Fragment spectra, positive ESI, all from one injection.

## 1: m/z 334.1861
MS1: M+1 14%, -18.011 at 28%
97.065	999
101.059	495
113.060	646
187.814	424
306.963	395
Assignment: Ion formula probably C15H28NO7+. Estimated probability 0.64. Eluted at 476 s. Energy setting: 30.
Peak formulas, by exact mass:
97.065 C6H9O+
101.059 C5H9O2+
113.060 C6H9O2+

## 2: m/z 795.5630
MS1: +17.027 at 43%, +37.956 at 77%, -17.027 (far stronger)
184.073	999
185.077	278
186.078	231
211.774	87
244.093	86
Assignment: Tentatively the lipid PC 36:6 (C44H76NO8P, [M+NH4]+). This ion alone may not settle the call. Estimated probability 0.55. Eluted at 478 s. Energy setting: 30.
Peak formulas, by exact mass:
184.073 C5H15NO4P+
244.093 C7H19NO6P+

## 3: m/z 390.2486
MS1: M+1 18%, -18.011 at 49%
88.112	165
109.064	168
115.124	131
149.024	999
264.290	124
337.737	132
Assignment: Ion formula probably C19H36NO7+. Estimated probability 0.66. Eluted at 476 s. Energy setting: 30.
Peak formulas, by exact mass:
88.112 C5H14N+
109.064 C7H9O+
149.024 C8H5O3+

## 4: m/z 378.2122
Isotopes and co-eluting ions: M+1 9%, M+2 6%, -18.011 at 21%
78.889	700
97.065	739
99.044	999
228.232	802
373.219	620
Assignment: Ion formula probably C17H32NO8+. A better scan would help confirm this. Estimated probability 0.89. Eluted at 477 s. Energy setting: 30.
Peak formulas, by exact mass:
97.065 C6H9O+
99.044 C5H7O2+
228.232 C14H30NO+ loss of C3H2O7

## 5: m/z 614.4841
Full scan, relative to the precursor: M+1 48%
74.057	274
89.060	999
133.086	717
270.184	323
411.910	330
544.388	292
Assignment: Ion formula probably C31H68NO10+. Estimated probability 0.56. Eluted at 477 s. Energy setting: 30.
Peak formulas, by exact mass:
89.060 C4H9O2+
133.086 C6H13O3+
270.184 C18H24NO+

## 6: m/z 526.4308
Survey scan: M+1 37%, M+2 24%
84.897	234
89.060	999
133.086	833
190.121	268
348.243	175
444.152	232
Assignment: Ion formula probably C27H60NO8+. A better scan would help confirm this. Estimated probability 0.80. Eluted at 476 s. Energy setting: 30.

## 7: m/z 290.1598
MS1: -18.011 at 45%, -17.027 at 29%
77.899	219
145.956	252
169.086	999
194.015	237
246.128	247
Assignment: Ion formula C13H24NO6+; adduct and structure open. A better scan would help confirm this. Estimated probability 0.95. Eluted at 476 s. Energy setting: 30.
Peak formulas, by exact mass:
169.086 C9H13O3+ loss of C4H11NO3
Ranked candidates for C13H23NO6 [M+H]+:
diethyl 2-[(2S)-4-methyl-1-nitropentan-2-yl]propanedioate, CCOC(=O)C(C(=O)OCC)C(CC(C)C)C[N+](=O)[O-] 0.21
something else 0.79

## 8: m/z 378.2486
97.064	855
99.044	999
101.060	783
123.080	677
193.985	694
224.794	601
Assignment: Ion formula probably C18H36NO7+. A better scan would help confirm this. Estimated probability 0.89. The spectrum may be mixed. Eluted at 475 s. Energy setting: 30.
Peak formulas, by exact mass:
97.064 C6H9O+
99.044 C5H7O2+
101.060 C5H9O2+
123.080 C8H11O+

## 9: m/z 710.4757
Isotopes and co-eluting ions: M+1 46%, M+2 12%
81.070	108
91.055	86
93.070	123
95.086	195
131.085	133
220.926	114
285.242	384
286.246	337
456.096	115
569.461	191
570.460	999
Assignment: Ion formula probably C39H69NO8P+. Eluted at 475 s. Energy setting: 30.

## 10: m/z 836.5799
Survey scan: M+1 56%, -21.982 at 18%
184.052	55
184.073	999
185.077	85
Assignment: Ion formula probably C47H83NO9P+. Eluted at 475 s. Energy setting: 30.
Peak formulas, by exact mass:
184.073 C5H15NO4P+

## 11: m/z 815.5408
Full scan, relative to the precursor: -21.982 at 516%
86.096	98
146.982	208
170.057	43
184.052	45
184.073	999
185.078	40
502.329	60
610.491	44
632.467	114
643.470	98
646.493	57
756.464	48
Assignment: Probably PE 42:9, C47H76NO8P, as [M+H]+. What was isolated is the M+1 isotope of that ion. Estimated probability 0.86. Eluted at 475 s. Energy setting: 30.

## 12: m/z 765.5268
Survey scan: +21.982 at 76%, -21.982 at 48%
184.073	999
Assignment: Tentatively CCC=CCC=CCC=CCC=CCC=CCCCCCC(=O)OCC(COP(=O)(O)OCCN(C)C)OC(=O)CCCCCCCC=CCCCC or a related isomer (C43H74NO8P, [M+H]+). What was isolated is the M+1 isotope of that ion. Estimated probability 0.52. Eluted at 476 s. Energy setting: 30.

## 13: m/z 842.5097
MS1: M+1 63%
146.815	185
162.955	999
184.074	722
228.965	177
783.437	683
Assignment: Probably PC 38:7, C46H78NO8P, as [M+K]+. This ion alone may not settle the call. Estimated probability 0.81. Eluted at 476 s. Energy setting: 30.
Peak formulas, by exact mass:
162.955 C2H5KO4P+
783.437 C43H69KO8P+ loss of C3H9N

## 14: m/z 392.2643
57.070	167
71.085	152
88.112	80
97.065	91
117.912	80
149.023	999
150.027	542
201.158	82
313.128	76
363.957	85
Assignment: Ion formula probably C19H38NO7+. The call may need more than this one scan. Estimated probability 0.66. The spectrum may be mixed. Eluted at 476 s. Energy setting: 30.
Peak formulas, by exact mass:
57.070 C4H9+
71.085 C5H11+
97.065 C6H9O+
149.023 C8H5O3+

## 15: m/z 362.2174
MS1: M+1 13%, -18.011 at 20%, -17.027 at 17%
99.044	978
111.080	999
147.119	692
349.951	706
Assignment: Ion formula C17H32NO7+; adduct and structure open. A better scan would help confirm this. Estimated probability 0.92. Eluted at 476 s. Energy setting: 30.
Peak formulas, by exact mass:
99.044 C5H7O2+
111.080 C7H11O+

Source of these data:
Acquired on: Thermo Orbitrap ID-X Tribrid
Study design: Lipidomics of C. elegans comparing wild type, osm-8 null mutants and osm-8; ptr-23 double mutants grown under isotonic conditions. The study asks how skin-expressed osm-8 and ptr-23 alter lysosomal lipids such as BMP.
Run type: pooled QC
Method: positive mode lipidomics, C18
Sample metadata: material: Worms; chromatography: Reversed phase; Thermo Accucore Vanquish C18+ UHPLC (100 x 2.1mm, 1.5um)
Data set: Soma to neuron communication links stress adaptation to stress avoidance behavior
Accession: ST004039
